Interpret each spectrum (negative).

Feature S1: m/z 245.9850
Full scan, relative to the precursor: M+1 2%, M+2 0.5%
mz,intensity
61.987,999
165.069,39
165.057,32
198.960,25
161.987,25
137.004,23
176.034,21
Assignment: Likely inorganic or metal-containing ion. A better scan would help confirm this. Elutes at 12.0 min. Energy setting: 30.

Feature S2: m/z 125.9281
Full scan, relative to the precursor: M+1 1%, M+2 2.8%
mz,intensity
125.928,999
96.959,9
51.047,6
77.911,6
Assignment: Likely inorganic or metal-containing ion. A better scan would help confirm this. Elutes at 11.9 min. Energy setting: 30.

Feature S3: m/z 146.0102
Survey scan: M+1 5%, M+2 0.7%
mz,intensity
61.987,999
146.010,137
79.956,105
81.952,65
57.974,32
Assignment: Likely inorganic or metal-containing ion. Elutes at 12.0 min. Energy setting: 30.

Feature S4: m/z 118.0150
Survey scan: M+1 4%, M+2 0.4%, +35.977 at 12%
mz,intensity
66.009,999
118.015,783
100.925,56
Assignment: Ion formula probably C3H4NO4-. A better scan would help confirm this. Elutes at 11.9 min. Energy setting: 30.

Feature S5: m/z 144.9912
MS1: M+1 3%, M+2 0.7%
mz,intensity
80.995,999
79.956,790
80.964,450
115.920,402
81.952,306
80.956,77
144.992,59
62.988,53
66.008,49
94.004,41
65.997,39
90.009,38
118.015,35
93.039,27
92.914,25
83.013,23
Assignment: Likely inorganic or metal-containing ion. Elutes at 11.9 min. Energy setting: 30.

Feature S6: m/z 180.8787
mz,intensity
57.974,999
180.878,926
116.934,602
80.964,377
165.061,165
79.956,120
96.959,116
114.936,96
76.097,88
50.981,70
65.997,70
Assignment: Likely inorganic or metal-containing ion. Elutes at 11.9 min. Energy setting: 30.

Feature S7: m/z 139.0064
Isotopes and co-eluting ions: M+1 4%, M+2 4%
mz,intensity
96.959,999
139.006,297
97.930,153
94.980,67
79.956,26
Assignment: Likely formula C3H8O4S ([M-H]-, ion C3H7O4S-). Elutes at 11.9 min. Energy setting: 30.

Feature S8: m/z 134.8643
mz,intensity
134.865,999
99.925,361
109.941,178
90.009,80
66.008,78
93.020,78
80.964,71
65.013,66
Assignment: Likely inorganic or metal-containing ion. The spectrum may be mixed. Elutes at 12.0 min. Energy setting: 30.

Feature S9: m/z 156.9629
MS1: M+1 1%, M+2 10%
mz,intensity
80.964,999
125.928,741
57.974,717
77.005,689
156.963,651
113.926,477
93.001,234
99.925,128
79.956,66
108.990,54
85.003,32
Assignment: Likely inorganic or metal-containing ion. Elutes at 11.9 min. Energy setting: 30.

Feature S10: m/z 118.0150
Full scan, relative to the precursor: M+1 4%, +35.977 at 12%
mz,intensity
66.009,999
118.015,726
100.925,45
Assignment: The ion is C3H4NO4-. A better scan would help confirm this. Elutes at 12.0 min. Energy setting: 30.

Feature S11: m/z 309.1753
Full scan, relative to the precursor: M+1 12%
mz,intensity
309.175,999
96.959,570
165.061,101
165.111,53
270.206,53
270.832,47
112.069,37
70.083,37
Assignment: Ion formula probably C14H29O5S-. A better scan would help confirm this. Elutes at 11.9 min. Energy setting: 30.

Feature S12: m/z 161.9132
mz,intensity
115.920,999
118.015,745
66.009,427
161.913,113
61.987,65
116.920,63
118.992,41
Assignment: Likely inorganic or metal-containing ion. The spectrum may be mixed. Elutes at 11.9 min. Energy setting: 30.

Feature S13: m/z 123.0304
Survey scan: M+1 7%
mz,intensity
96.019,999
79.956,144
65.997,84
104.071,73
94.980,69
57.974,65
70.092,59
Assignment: Neutral losses: HCN to 96.019. Elutes at 12.0 min. Energy setting: 30.

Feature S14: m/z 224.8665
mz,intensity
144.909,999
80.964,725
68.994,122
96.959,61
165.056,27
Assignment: Likely inorganic or metal-containing ion. Elutes at 12.0 min. Energy setting: 30.

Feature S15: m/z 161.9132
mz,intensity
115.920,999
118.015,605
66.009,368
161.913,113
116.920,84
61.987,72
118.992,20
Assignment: Likely inorganic or metal-containing ion. Elutes at 12.0 min. Energy setting: 30.

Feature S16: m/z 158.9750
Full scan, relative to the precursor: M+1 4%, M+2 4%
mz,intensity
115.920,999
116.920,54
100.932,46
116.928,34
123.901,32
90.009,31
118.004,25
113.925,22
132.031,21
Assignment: Likely inorganic or metal-containing ion. Elutes at 12.0 min. Energy setting: 30.

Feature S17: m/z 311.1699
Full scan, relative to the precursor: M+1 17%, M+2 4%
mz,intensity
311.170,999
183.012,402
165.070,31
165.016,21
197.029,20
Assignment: Likely formula C17H28O3S ([M-H]-, ion C17H27O3S-). A better scan would help confirm this. Elutes at 12.0 min. Energy setting: 30.
Candidates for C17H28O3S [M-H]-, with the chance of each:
4-undecan-3-ylbenzenesulfonic acid, CCCCCCCCC(CC)c1ccc(S(=O)(=O)O)cc1, p=12%
4-undecan-6-ylbenzenesulfonic acid, CCCCCC(CCCCC)c1ccc(S(=O)(=O)O)cc1, p=10%
C11-LAS, CCCCCCC(CCCC)c1ccc(S(=O)(=O)O)cc1, p=6%
4-undecan-2-ylbenzenesulfonic acid, CCCCCCCCCC(C)c1ccc(S(=O)(=O)O)cc1, p=6%
none of these, p=66%
Annotated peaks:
183.012 C8H7O3S-
197.029 C9H9O3S-
311.170 precursor

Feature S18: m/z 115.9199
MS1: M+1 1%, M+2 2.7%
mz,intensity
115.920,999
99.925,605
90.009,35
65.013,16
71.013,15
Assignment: Likely inorganic or metal-containing ion. Elutes at 12.0 min. Energy setting: 30.

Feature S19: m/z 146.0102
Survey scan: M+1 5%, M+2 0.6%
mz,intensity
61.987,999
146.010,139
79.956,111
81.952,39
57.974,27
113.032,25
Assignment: Likely inorganic or metal-containing ion. Elutes at 11.9 min. Energy setting: 30.

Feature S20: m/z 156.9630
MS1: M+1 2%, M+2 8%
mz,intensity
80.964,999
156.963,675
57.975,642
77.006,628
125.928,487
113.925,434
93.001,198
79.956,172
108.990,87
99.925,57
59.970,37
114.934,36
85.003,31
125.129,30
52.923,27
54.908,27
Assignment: Likely inorganic or metal-containing ion. Elutes at 12.0 min. Energy setting: 30.

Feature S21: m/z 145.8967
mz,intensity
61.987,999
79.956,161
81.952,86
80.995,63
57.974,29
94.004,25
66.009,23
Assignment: Likely inorganic or metal-containing ion. The spectrum may be mixed. Elutes at 12.0 min. Energy setting: 30.

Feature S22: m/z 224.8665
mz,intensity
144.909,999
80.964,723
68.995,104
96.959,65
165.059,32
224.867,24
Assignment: Likely inorganic or metal-containing ion. Elutes at 11.9 min. Energy setting: 30.

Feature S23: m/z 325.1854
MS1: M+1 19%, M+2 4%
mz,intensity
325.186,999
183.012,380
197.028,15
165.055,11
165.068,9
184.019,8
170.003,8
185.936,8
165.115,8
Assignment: Tentatively 4-dodecan-6-ylbenzenesulfonic acid, CCCCCCC(CCCCC)c1ccc(S(=O)(=O)O)cc1 or a related isomer (C18H30O3S, [M-H]-). Elutes at 11.9 min. Energy setting: 30.
Candidates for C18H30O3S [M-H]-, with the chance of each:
4-dodecan-3-ylbenzenesulfonic acid, CCCCCCCCCC(CC)c1ccc(S(=O)(=O)O)cc1, p=30%
4-dodecan-2-ylbenzenesulfonic acid, CCCCCCCCCCC(C)c1ccc(S(=O)(=O)O)cc1, p=9%
4-dodecan-6-ylbenzenesulfonic acid, CCCCCCC(CCCCC)c1ccc(S(=O)(=O)O)cc1, p=3%
4-(4,6,8-trimethylnonan-3-yl)benzenesulfonic acid, CCC(c1ccc(S(=O)(=O)O)cc1)C(C)CC(C)CC(C)C, p=3%
none of these, p=55%
Annotated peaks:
183.012 C8H7O3S-
325.186 precursor

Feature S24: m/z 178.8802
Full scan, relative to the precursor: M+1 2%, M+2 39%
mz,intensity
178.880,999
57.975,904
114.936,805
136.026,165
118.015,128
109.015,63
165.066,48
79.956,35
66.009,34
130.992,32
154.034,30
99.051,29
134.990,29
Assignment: Likely inorganic or metal-containing ion. Elutes at 11.9 min. Energy setting: 30.

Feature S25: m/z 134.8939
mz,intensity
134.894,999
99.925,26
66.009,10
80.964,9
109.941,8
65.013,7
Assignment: Likely inorganic or metal-containing ion. Elutes at 12.0 min. Energy setting: 30.

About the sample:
Sample origin: Homo sapiens
Acquired on: Thermo Q Exactive Orbitrap
Preparation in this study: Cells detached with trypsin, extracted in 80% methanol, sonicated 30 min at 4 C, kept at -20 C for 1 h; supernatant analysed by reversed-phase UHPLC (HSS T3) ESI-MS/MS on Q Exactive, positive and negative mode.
Strain: T24 bladder cancer cell line
Method: negative mode, reversed phase
Time: 24 h
Material: cultured cells
This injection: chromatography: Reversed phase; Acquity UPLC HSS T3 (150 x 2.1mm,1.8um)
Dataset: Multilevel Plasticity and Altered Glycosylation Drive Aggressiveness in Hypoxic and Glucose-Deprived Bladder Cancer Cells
